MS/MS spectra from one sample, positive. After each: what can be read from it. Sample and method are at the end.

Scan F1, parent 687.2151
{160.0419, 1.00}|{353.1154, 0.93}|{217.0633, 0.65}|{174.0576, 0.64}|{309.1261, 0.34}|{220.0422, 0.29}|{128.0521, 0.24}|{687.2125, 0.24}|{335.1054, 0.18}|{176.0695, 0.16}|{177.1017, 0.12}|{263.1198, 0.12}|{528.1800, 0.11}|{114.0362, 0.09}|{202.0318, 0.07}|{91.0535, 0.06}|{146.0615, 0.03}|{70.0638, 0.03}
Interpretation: Tentatively CC1(C)SC(C(NC(=O)Cc2ccccc2)C(=O)N2C(C(NC(=O)Cc3ccccc3)C(=O)O)SC(C)(C)C2C(=O)O)NC1C(=O)O or a related isomer (C32H38N4O9S2, [M+H]+). Estimated probability 0.52. RT = 8.2 min.
Possible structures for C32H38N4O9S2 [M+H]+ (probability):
- CC1(C)SC(C(NC(=O)Cc2ccccc2)C(=O)N2C(C(NC(=O)Cc3ccccc3)C(=O)O)SC(C)(C)C2C(=O)O)NC1C(=O)O (0.52)
- something else (0.48)
Assigned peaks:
- m/z 687.2125 C32H39N4O9S2+ precursor
- m/z 263.1198 C14H19N2OS+
- m/z 177.1017 C10H13N2O+
- m/z 176.0695 C10H10NO2+
- m/z 174.0576 C7H12NO2S+
- m/z 160.0419 C6H10NO2S+
- m/z 128.0521 C6H10NS+
- m/z 114.0362 C5H8NS+
- m/z 91.0535 C7H7+

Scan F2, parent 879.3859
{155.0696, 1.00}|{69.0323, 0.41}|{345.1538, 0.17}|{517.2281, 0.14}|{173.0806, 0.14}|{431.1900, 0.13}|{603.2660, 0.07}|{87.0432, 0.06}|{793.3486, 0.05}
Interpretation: Likely CC(O)CC(=O)OC(C)CC(=O)OC(C)CC(=O)OC(C)CC(=O)OC(C)CC(=O)OC(C)CC(=O)OC(C)CC(=O)OC(C)CC(=O)OC(C)CC(=O)OC(C)CC(=O)O (C40H62O21, [M+H]+). Class: Carboxylic acids and derivatives. Estimated probability 0.74. RT = 11.0 min.
Possible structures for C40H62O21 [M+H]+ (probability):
- CC(O)CC(=O)OC(C)CC(=O)OC(C)CC(=O)OC(C)CC(=O)OC(C)CC(=O)OC(C)CC(=O)OC(C)CC(=O)OC(C)CC(=O)OC(C)CC(=O)OC(C)CC(=O)O (0.74)
- something else (0.26)
Assigned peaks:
- m/z 173.0806 C8H13O4+
- m/z 155.0696 C8H11O3+
- m/z 87.0432 C4H7O2+
- m/z 69.0323 C4H5O+

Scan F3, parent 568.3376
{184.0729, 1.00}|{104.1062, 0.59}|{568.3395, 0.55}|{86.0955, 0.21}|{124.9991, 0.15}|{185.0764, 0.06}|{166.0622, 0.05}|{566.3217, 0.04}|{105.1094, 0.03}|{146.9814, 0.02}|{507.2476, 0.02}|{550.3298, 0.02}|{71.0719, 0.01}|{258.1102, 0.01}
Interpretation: Low-mass fragments fit 104.1062 C5H14NO+, 86.0955 C5H12N+. Commonly read as 104.1062 (choline), though other structures fit. RT = 11.4 min

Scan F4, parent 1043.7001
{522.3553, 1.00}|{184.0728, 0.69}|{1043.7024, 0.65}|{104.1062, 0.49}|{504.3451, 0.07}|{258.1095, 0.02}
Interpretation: Ion formula C52H105N2O14P2+; adduct and structure open. Class: Glycerophospholipids. Estimated probability 0.99. RT = 12.1 min.
Assigned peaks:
- m/z 1043.7024 C52H105N2O14P2+ precursor
- m/z 504.3451 C33H46NO3+
- m/z 104.1062 C5H14NO+

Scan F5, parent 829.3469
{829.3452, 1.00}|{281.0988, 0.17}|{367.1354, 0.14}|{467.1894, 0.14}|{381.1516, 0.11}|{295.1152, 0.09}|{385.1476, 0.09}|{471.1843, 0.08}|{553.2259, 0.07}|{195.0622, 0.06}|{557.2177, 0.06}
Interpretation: Tentative composition C37H58NaO19+. Estimated probability 0.59. RT = 11.6 min.
Assigned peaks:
- m/z 829.3452 C37H58NaO19+ precursor
- m/z 553.2259 C27H37O12+
- m/z 471.1843 C22H31O11+
- m/z 467.1894 C23H31O10+
- m/z 385.1476 C18H25O9+
- m/z 381.1516 C19H25O8+
- m/z 367.1354 C18H23O8+
- m/z 295.1152 C15H19O6+
- m/z 195.0622 C8H12NaO4+

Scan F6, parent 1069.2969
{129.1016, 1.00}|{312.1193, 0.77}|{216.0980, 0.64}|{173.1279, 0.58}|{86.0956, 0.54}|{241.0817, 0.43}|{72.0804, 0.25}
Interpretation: Low-mass fragments fit 173.1279 C8H17N2O2+, 129.1016 C6H13N2O+, 86.0956 C5H12N+, 72.0804 C4H10N+. Commonly read as 86.0956 (leucine or isoleucine immonium), though other structures fit. RT = 10.9 min

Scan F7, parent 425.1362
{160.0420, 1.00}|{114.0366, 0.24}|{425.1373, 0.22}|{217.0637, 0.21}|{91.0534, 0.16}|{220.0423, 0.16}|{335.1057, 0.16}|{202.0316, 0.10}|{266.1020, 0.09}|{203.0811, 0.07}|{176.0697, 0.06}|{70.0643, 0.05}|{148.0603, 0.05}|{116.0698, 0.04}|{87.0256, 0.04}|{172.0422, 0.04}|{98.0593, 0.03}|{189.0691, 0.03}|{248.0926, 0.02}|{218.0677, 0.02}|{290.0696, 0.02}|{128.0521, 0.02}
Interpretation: Tentatively Furbucillin, CC(C)CC(OC(=O)c1ccco1)C(=O)NC1C(=O)N2C1SC(C)(C)C2C(=O)O or a related isomer (C19H24N2O7S, [M+H]+). A better scan would help confirm this. Estimated probability 0.64. RT = 6.5 min.
Possible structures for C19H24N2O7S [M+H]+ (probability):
- Furbucillin, CC(C)CC(OC(=O)c1ccco1)C(=O)NC1C(=O)N2C1SC(C)(C)C2C(=O)O (0.64)
- something else (0.36)
Assigned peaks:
- m/z 425.1373 C19H25N2O7S+ precursor
- m/z 217.0637 C16H9O+
- m/z 203.0811 C11H11N2O2+
- m/z 202.0316 C11H8NOS+
- m/z 176.0697 C10H10NO2+
- m/z 160.0420 C6H10NO2S+
- m/z 148.0603 C5H10NO4+
- m/z 116.0698 C5H10NO2+
- m/z 114.0366 C5H8NS+
- m/z 91.0534 C7H7+
- m/z 70.0643 C4H8N+

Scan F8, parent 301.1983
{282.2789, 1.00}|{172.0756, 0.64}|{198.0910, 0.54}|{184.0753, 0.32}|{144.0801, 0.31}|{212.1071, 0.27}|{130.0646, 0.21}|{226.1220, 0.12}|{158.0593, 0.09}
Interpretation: Not annotated. RT = 10.9 min

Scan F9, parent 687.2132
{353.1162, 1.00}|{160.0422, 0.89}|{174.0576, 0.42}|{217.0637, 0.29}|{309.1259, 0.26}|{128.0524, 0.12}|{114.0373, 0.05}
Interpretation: Tentatively CC1(C)SC(C(NC(=O)Cc2ccccc2)C(=O)N2C(C(NC(=O)Cc3ccccc3)C(=O)O)SC(C)(C)C2C(=O)O)NC1C(=O)O or a related isomer (C32H38N4O9S2, [M+H]+). Estimated probability 0.52. RT = 7.4 min.
Possible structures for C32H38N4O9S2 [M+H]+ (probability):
- CC1(C)SC(C(NC(=O)Cc2ccccc2)C(=O)N2C(C(NC(=O)Cc3ccccc3)C(=O)O)SC(C)(C)C2C(=O)O)NC1C(=O)O (0.52)
- something else (0.48)
Assigned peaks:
- m/z 353.1162 C19H19N3O2S+•
- m/z 309.1259 C23H17O+
- m/z 217.0637 C16H9O+
- m/z 174.0576 C7H12NO2S+
- m/z 160.0422 C6H10NO2S+
- m/z 128.0524 C6H10NS+
- m/z 114.0373 C5H8NS+

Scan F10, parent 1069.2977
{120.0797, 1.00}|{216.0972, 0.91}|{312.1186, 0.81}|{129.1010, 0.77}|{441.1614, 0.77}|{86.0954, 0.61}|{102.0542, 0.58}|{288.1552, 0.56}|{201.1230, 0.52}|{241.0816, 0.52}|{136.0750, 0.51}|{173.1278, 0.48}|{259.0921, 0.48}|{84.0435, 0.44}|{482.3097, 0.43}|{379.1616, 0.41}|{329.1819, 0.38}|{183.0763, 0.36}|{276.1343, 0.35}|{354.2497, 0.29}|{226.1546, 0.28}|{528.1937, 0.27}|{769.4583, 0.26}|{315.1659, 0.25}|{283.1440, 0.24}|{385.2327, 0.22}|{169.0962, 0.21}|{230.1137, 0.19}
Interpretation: Low-mass fragments fit 173.1278 C8H17N2O2+, 169.0962 C8H13N2O2+, 136.0750 C8H10NO+, 129.1010 C6H13N2O+, 120.0797 C8H10N+, 102.0542 C4H8NO2+, 86.0954 C5H12N+, 84.0435 C4H6NO+. Commonly read as 136.0750 (tyrosine immonium), 120.0797 (phenylalanine immonium), 86.0954 (leucine or isoleucine immonium), though other structures fit. RT = 10.4 min

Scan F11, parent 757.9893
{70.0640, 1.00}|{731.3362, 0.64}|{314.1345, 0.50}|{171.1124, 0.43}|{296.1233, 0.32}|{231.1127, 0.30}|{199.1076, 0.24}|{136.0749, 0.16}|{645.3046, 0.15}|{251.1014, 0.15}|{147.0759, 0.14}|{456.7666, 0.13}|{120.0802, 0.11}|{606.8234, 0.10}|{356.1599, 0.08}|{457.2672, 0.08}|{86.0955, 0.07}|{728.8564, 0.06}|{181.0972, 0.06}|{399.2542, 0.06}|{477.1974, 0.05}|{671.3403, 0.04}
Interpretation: Low-mass fragments fit 147.0759 C5H11N2O3+, 136.0749 C8H10NO+, 120.0802 C8H10N+, 86.0955 C5H12N+. Commonly read as 136.0749 (tyrosine immonium), though other structures fit. RT = 5.8 min

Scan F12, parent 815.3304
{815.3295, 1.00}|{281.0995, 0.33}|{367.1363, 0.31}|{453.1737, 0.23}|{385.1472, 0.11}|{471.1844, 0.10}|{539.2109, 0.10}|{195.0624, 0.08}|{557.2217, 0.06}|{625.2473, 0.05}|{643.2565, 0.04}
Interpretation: Likely CC(O)CC(=O)OC(C)CC(=O)OC(C)CC(=O)OC(C)CC(=O)OC(C)CC(=O)OC(C)CC(=O)OC(C)CC(=O)OC(C)CC(=O)OC(C)CC(=O)O (C36H56O19, [M+Na]+). Class: Carboxylic acids and derivatives. Estimated probability 0.79. RT = 10.5 min.
Possible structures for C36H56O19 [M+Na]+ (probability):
- CC(O)CC(=O)OC(C)CC(=O)OC(C)CC(=O)OC(C)CC(=O)OC(C)CC(=O)OC(C)CC(=O)OC(C)CC(=O)OC(C)CC(=O)OC(C)CC(=O)O (0.79)
- something else (0.21)
Assigned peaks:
- m/z 815.3295 C36H56NaO19+ precursor
- m/z 643.2565 C30H43O15+
- m/z 471.1844 C22H31O11+
- m/z 453.1737 C22H29O10+
- m/z 385.1472 C18H25O9+
- m/z 367.1363 C18H23O8+
- m/z 281.0995 C14H17O6+
- m/z 195.0624 C8H12NaO4+

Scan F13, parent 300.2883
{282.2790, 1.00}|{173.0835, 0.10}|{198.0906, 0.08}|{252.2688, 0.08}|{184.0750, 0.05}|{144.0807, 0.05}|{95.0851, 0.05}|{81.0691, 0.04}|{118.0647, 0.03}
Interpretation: Ion formula C18H38NO2+; adduct and structure open. A better scan would help confirm this. RT = 10.8 min

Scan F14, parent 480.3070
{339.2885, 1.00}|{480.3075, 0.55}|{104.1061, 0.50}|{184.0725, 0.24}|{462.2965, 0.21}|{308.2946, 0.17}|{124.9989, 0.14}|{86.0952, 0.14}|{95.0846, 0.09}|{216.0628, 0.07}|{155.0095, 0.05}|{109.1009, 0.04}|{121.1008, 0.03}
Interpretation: Ion formula C23H47NO7P+; adduct and structure open. RT = 12.0 min

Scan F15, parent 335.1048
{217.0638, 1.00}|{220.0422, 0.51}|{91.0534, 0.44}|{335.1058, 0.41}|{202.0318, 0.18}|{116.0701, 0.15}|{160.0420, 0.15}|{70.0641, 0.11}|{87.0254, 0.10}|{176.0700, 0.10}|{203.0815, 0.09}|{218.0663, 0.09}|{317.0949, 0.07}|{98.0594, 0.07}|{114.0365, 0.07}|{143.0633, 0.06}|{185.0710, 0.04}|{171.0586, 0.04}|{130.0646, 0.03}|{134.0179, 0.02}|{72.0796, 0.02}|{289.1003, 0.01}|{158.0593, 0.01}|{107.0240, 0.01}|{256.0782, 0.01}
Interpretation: Ion formula C16H19N2O4S+; adduct and structure open. RT = 6.6 min

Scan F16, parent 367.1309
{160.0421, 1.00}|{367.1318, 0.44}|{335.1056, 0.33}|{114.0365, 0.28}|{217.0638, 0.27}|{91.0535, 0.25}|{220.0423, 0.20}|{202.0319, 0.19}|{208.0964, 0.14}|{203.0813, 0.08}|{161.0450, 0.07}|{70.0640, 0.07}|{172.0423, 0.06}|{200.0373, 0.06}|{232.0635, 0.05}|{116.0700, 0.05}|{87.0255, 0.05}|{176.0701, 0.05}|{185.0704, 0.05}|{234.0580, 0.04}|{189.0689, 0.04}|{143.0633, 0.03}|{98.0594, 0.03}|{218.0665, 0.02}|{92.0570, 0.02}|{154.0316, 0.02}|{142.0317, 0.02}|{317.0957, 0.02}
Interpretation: Likely COC(=O)C(NC(=O)Cc1ccccc1)C1NC(C(=O)O)C(C)(C)S1 (C17H22N2O5S, [M+H]+). Class: Carboxylic acids and derivatives. Estimated probability 0.70. RT = 6.1 min.
Possible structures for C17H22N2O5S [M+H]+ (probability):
- COC(=O)C(NC(=O)Cc1ccccc1)C1NC(C(=O)O)C(C)(C)S1 (0.70)
- something else (0.30)
Assigned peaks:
- m/z 367.1318 C17H23N2O5S+ precursor
- m/z 217.0638 C16H9O+
- m/z 208.0964 C11H14NO3+ from *C(NC(=O)Cc1ccccc1)C(=O)OC
- m/z 185.0704 C11H9N2O+
- m/z 176.0701 C10H10NO2+
- m/z 172.0423 C7H10NO2S+
- m/z 160.0421 C6H10NO2S+ from *C1NC(C(=O)O)C(C)(C)S1
- m/z 116.0700 C5H10NO2+
- m/z 114.0365 C5H8NS+
- m/z 91.0535 C7H7+ benzyl/tropylium
- m/z 87.0255 C4H7S+
- m/z 70.0640 C4H8N+

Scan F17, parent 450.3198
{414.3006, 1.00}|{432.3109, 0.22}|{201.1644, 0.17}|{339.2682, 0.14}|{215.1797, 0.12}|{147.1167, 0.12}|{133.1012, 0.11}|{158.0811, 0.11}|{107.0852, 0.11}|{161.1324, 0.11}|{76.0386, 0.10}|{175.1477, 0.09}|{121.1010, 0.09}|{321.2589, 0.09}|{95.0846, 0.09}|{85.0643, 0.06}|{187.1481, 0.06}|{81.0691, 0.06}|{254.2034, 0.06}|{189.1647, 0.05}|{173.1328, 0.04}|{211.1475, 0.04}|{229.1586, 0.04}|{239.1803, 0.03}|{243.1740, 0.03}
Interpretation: Ion formula C26H44NO5+; adduct and structure open. A better scan would help confirm this. RT = 9.3 min

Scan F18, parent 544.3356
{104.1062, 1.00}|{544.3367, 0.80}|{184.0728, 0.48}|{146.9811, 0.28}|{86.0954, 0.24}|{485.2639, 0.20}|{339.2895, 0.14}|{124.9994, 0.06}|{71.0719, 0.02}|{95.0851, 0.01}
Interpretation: Ion C26H52NNaO7P+, likely [M+Na]+ of C26H52NO7P; structure open. Class: Glycerophospholipids. Estimated probability 0.80. RT = 12.0 min.
Assigned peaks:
- m/z 544.3367 C26H52NNaO7P+ precursor
- m/z 339.2895 C24H37N+•
- m/z 146.9811 C2H5NaO4P+
- m/z 104.1062 C5H14NO+
- m/z 86.0954 C5H12N+

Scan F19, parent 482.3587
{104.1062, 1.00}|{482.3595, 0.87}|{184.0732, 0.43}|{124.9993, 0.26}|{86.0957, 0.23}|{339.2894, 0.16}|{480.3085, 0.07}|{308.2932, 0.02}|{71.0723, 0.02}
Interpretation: Probably LPC O-16:0, C24H52NO6P, as [M+H]+. Estimated probability 0.73. RT = 12.0 min.
Assigned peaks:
- m/z 482.3595 C24H53NO6P+ precursor
- m/z 124.9993 C2H6O4P+
- m/z 104.1062 C5H14NO+
- m/z 86.0957 C5H12N+

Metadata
Sample origin: Mus musculus
Mass spectrometer: impact II
Preparation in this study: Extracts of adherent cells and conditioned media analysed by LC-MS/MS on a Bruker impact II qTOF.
Run details: material: cells; treatment: exposed to B. thailandensis; strain: LA-4; time: 3 h post exposure
Dataset: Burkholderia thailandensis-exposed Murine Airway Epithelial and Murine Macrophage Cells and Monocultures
